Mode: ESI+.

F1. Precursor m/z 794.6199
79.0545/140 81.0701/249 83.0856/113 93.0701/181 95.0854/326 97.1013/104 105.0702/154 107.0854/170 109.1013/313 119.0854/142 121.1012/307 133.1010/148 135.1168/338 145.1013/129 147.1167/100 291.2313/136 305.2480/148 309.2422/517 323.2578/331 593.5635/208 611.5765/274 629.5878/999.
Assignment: Small ions: 147.1167 C11H15+, 145.1013 C11H13+, 135.1168 C10H15+, 133.1010 C10H13+, 121.1012 C9H13+, 119.0854 C9H11+, 109.1013 C8H13+, 107.0854 C8H11+, 105.0702 C8H9+, 97.1013 C7H13+, 95.0854 C7H11+, 93.0701 C7H9+, 83.0856 C6H11+, 81.0701 C6H9+, 79.0545 C6H7+. No confident formula. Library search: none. Retention 595 s.

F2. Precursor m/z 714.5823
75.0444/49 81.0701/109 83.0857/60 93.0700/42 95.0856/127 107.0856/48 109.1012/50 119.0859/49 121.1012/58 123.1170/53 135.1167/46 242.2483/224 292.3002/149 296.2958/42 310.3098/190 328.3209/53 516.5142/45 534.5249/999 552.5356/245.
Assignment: Tentative formulas, best first: C48H76NO3+ 0.68. Top candidate: [M+NH4]+ of C48H72O3. Assuming C48H76NO3+: fragment formulas: 534.5249 C35H68NO2+, 516.5142 C35H66NO+, 328.3209 C20H42NO2+, 310.3098 C20H40NO+, 296.2958 C19H38NO+, 292.3002 C20H38N+, 242.2483 C15H32NO+, 135.1167 C10H15+, 123.1170 C9H15+, 121.1012 C9H13+, 119.0859 C9H11+, 109.1012 C8H13+, 107.0856 C8H11+, 95.0856 C7H11+, 93.0700 C7H9+, 83.0857 C6H11+, 81.0701 C6H9+, 75.0444 C3H7O2+. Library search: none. Retention 598 s.

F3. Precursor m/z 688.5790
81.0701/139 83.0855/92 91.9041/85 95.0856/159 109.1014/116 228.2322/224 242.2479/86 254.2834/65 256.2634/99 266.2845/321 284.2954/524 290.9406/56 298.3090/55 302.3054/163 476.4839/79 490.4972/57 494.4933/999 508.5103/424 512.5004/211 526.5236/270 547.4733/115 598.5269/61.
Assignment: Small ions: 109.1014 C8H13+, 95.0856 C7H11+, 83.0855 C6H11+, 81.0701 C6H9+. No confident formula. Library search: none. Retention 598 s.

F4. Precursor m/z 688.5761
81.0702/107 [C6H9+] 83.0858/70 [C6H11+] 91.9014/44 95.0856/153 [C7H11+] 97.1012/51 [C7H13+] 109.1012/91 [C8H13+] 228.2326/175 [C14H30NO+] 242.2479/165 [C15H32NO+] 266.2836/168 [C18H36N+] 270.2796/53 [C17H36NO+] 280.3004/103 [C19H38N+] 284.2952/320 [C18H38NO+] 298.3112/229 [C19H40NO+] 302.3062/66 [C18H40NO2+] 316.3221/42 [C19H42NO2+] 490.4988/82 [C33H64NO+] 494.4938/233 [C32H64NO2+] 508.5089/999 [C33H66NO2+] 526.5209/283 [C33H68NO3+] 547.4741/69.
Assignment: A weak lead: HexCer 33:0;O2, C39H77NO8, [M+H]+. Retention 600 s.

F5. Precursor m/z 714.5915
75.0443/515 [C3H7O2+] 81.0701/311 [C6H9+] 93.0699/196 [C7H9+] 95.0493/162 [C6H7O+] 95.0856/387 [C7H11+] 105.0699/233 [C8H9+] 107.0856/272 [C8H11+] 109.1013/190 [C8H13+] 119.0857/420 [C9H11+] 121.1012/295 [C9H13+] 133.1012/206 [C10H13+] 135.1169/131 [C10H15+] 145.1013/274 [C11H13+] 147.1169/160 [C11H15+] 157.1014/203 [C12H13+] 159.1170/174 [C12H15+] 171.1171/149 [C13H15+] 177.1640/149 [C13H21+] 197.1331/127 [C15H17+] 310.3109/145 [C20H40NO+] 534.5248/999 [C35H68NO2+] 552.5355/240 [C35H70NO3+].
Assignment: Ion C41H80NO8+, likely [M+H]+ of C41H79NO8; structure open. This scan alone may not settle the call. Retention 601 s.

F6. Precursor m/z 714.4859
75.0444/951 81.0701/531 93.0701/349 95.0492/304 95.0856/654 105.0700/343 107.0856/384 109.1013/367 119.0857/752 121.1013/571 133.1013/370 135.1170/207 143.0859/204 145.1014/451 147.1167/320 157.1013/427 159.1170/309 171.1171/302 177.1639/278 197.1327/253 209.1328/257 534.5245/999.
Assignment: Small ions: 171.1171 C13H15+, 159.1170 C12H15+, 157.1013 C12H13+, 147.1167 C11H15+, 145.1014 C11H13+, 143.0859 C11H11+, 135.1170 C10H15+, 133.1013 C10H13+, 121.1013 C9H13+, 119.0857 C9H11+, 109.1013 C8H13+, 107.0856 C8H11+, 105.0700 C8H9+, 95.0856 C7H11+, 95.0492 C6H7O+, 93.0701 C7H9+, 81.0701 C6H9+, 75.0444 C3H7O2+. No confident formula. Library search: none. Retention 601 s.

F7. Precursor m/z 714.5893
75.0444/295 [C3H7O2+] 81.0701/249 [C6H9+] 83.0858/138 [C6H11+] 93.0700/151 [C7H9+] 95.0493/111 [C6H7O+] 95.0856/295 [C7H11+] 105.0699/120 [C8H9+] 107.0856/140 [C8H11+] 109.1014/185 [C8H13+] 119.0856/300 [C9H11+] 121.1012/246 [C9H13+] 133.1013/170 [C10H13+] 145.1014/109 [C11H13+] 157.1015/135 [C12H13+] 177.1639/112 [C13H21+] 266.2850/140 [C18H36N+] 284.2942/234 [C18H38NO+] 310.3100/149 [C20H40NO+] 520.5086/773 [C34H66NO2+] 534.5244/999 [C35H68NO2+] 538.5190/215 [C34H68NO3+] 552.5359/325 [C35H70NO3+].
Assignment: Ion formula probably C41H80NO8+. Retention 607 s.

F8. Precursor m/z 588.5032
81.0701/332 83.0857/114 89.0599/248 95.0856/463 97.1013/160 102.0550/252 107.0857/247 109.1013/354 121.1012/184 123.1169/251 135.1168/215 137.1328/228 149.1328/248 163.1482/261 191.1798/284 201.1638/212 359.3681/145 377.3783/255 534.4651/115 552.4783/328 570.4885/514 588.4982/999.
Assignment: Small ions: 163.1482 C12H19+, 149.1328 C11H17+, 137.1328 C10H17+, 135.1168 C10H15+, 123.1169 C9H15+, 121.1012 C9H13+, 109.1013 C8H13+, 107.0857 C8H11+, 102.0550 C4H8NO2+, 97.1013 C7H13+, 95.0856 C7H11+, 89.0599 C4H9O2+, 83.0857 C6H11+, 81.0701 C6H9+. No confident formula. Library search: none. Retention 609 s.

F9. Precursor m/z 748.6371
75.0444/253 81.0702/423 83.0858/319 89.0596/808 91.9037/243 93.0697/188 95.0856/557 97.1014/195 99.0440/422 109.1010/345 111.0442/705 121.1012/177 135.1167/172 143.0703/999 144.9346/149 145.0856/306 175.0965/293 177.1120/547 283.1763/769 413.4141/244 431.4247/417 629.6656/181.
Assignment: Small ions: 143.0703 C7H11O3+, 135.1167 C10H15+, 121.1012 C9H13+, 111.0442 C6H7O2+, 109.1010 C8H13+, 99.0440 C5H7O2+, 97.1014 C7H13+, 95.0856 C7H11+, 93.0697 C7H9+, 89.0596 C4H9O2+, 83.0858 C6H11+, 81.0702 C6H9+, 75.0444 C3H7O2+. No confident formula. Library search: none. Retention 611 s.

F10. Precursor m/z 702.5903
81.0701/91 [C6H9+] 83.0858/49 [C6H11+] 95.0856/139 [C7H11+] 97.1015/58 [C7H13+] 109.1014/80 [C8H13+] 242.2479/265 [C15H32NO+] 252.2685/44 [C17H34N+] 256.2635/220 [C16H34NO+] 266.2844/238 [C18H36N+] 270.2798/109 [C17H36NO+] 280.3002/84 [C19H38N+] 284.2950/506 [C18H38NO+] 298.3105/157 [C19H40NO+] 302.3060/96 [C18H40NO2+] 490.4976/76 [C33H64NO+] 504.5148/51 [C34H66NO+] 508.5091/896 [C33H66NO2+] 522.5246/999 [C34H68NO2+] 526.5208/176 [C33H68NO3+] 540.5349/255 [C34H70NO3+].
Assignment: A weak lead: HexCer 34:0;O2, C40H79NO8, [M+H]+. Retention 615 s.

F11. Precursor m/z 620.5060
81.0699/54 [C6H9+] 83.0858/169 [C6H11+] 85.1014/105 [C6H13+] 95.0856/54 [C7H11+] 97.1014/291 [C7H13+] 111.1168/195 [C8H15+] 121.0285/999 [C7H5O2+] 125.1326/73 [C9H17+] 178.0500/122 [C9H8NO3+] 367.3932/260 [C25H51O+] 436.4163/160 [C28H54NO2+] 500.4671/60 588.4612/116.
Assignment: Ion formula probably C41H66NO3+. Retention 618 s.

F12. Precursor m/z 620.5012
81.0700/62 [C6H9+] 83.0857/147 [C6H11+] 85.1013/57 [C6H13+] 95.0858/68 [C7H11+] 97.1014/234 [C7H13+] 111.1173/125 [C8H15+] 121.0285/999 [C7H5O2+] 125.1325/58 [C9H17+] 178.0502/122 [C9H8NO3+] 367.3945/206 [C25H51O+] 436.4156/117 [C28H54NO2+] 540.5703/43 588.4609/137.
Assignment: Ion formula probably C41H66NO3+. Retention 618 s.

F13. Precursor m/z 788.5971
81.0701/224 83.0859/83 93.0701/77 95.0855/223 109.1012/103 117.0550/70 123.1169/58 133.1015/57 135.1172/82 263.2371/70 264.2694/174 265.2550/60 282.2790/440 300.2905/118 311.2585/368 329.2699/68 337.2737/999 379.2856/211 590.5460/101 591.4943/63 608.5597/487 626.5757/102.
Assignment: Small ions: 135.1172 C10H15+, 133.1015 C10H13+, 123.1169 C9H15+, 117.0550 C5H9O3+, 109.1012 C8H13+, 95.0855 C7H11+, 93.0701 C7H9+, 83.0859 C6H11+, 81.0701 C6H9+. No confident formula. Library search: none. Retention 619 s.

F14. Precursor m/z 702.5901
81.0701/84 [C6H9+] 95.0858/86 [C7H11+] 109.1014/40 [C8H13+] 228.2325/109 [C14H30NO+] 242.2484/49 [C15H32NO+] 256.2636/119 [C16H34NO+] 266.2838/141 [C18H36N+] 284.2950/197 [C18H38NO+] 294.3159/68 [C20H40N+] 302.3057/43 [C18H40NO2+] 312.3260/106 [C20H42NO+] 504.5131/51 [C34H66NO+] 508.5057/88 522.5249/999 [C34H68NO2+] 540.5347/264 [C34H70NO3+].
Assignment: A weak lead: HexCer 34:0;O2, C40H79NO8, [M+H]+. Retention 621 s.

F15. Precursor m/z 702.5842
81.0700/67 [C6H9+] 83.0856/53 [C6H11+] 91.9037/89 95.0857/116 [C7H11+] 97.1014/70 [C7H13+] 109.1010/51 [C8H13+] 114.1035/43 242.2477/228 [C15H32NO+] 256.2627/81 266.2846/113 [C18H36N+] 270.2799/88 [C17H36NO+] 280.3006/87 [C19H38N+] 284.2947/279 [C18H38NO+] 298.3110/190 [C19H40NO+] 302.3036/46 316.3208/46 [C19H42NO2+] 490.4984/74 [C33H64NO+] 508.5090/999 [C33H66NO2+] 522.5254/270 [C34H68NO2+] 526.5143/184 540.5353/209 [C34H70NO3+] 649.9578/42.
Assignment: A weak lead: HexCer 34:0;O2, C40H79NO8, [M+H]+. Retention 625 s.

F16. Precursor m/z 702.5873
81.0700/55 [C6H9+] 83.0856/67 [C6H11+] 91.9023/54 91.9072/81 95.0857/129 [C7H11+] 227.2012/51 [C14H27O2+] 228.2321/52 [C14H30NO+] 235.2143/49 242.2497/97 256.2635/210 [C16H34NO+] 266.2851/208 [C18H36N+] 270.2791/63 [C17H36NO+] 280.2997/64 [C19H38N+] 284.2952/277 [C18H38NO+] 298.3101/133 [C19H40NO+] 302.3068/67 [C18H40NO2+] 316.3208/55 [C19H42NO2+] 504.5121/54 508.5081/119 [C33H66NO2+] 522.5246/999 [C34H68NO2+] 540.5344/348 [C34H70NO3+] 702.5784/124.
Assignment: A weak lead: HexCer 34:0;O2, C40H79NO8, [M+H]+. Retention 627 s.

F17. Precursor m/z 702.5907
81.0702/61 [C6H9+] 95.0854/80 [C7H11+] 114.0549/41 [C5H8NO2+] 126.0550/87 [C6H8NO2+] 156.0659/57 [C7H10NO3+] 174.0764/58 [C7H12NO4+] 256.2634/199 [C16H34NO+] 266.2849/130 [C18H36N+] 284.2949/292 [C18H38NO+] 298.3105/42 [C19H40NO+] 302.3041/48 504.5146/73 [C34H66NO+] 522.4460/61 522.5245/999 [C34H68NO2+] 540.5356/300 [C34H70NO3+] 702.6008/48.
Assignment: A weak lead: HexCer 34:0;O2, C40H79NO8, [M+H]+. Retention 629 s.

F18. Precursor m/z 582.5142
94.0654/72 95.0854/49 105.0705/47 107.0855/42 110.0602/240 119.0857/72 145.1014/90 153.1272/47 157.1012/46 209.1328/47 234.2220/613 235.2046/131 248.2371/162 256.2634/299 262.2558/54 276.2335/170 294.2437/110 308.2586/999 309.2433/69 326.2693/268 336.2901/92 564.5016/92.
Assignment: Small ions: 145.1014 C11H13+, 119.0857 C9H11+, 110.0602 C6H8NO+, 94.0654 C6H8N+. No confident formula. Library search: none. Retention 637 s.

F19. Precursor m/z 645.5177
91.9054/20 359.2674/150 [C20H36N2NaO2+] 373.2829/48 [C21H38N2NaO2+] 387.2986/334 [C22H40N2NaO2+] 645.5176/999 [precursor].
Assignment: [M+Na]+ of C37H70N2O5; a weak lead is CCCCCCCCCC=CCCCCCCCC(=O)OC(CCCCCC)CCCCCC(=O)NC(CCCN)C(=O)O or something close to it. Class: Carboxylic acids and derivatives. This ion alone may not settle the call. Retention 639 s.

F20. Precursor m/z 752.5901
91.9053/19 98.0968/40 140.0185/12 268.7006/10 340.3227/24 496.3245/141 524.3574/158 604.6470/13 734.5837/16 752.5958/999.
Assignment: Small ions: 98.0968 C6H12N+. Tentative formulas, best first: C40H82NO11+ 0.33. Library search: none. Retention 655 s.

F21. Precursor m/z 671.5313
373.2828/282 [C21H38N2NaO2+] 399.2990/302 [C23H40N2NaO2+] 643.3367/17 654.2914/21 671.5338/999 [precursor].
Assignment: Ion formula probably C39H72N2NaO5+. This scan alone may not settle the call. Retention 655 s.

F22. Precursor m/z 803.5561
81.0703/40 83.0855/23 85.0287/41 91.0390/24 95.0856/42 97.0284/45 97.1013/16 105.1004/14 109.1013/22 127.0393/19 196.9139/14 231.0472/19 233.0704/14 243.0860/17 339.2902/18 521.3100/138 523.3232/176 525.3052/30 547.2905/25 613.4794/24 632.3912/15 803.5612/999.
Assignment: Small ions: 127.0393 C6H7O3+, 109.1013 C8H13+, 97.1013 C7H13+, 97.0284 C5H5O2+, 95.0856 C7H11+, 91.0390 C3H7O3+, 85.0287 C4H5O2+, 83.0855 C6H11+, 81.0703 C6H9+. No confident formula. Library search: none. Retention 669 s.

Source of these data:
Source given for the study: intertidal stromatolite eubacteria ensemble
Mass spectrometer: Q Exactive
Preparation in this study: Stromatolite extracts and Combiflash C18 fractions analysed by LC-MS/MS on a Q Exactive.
Setting: intertidal pool
Study: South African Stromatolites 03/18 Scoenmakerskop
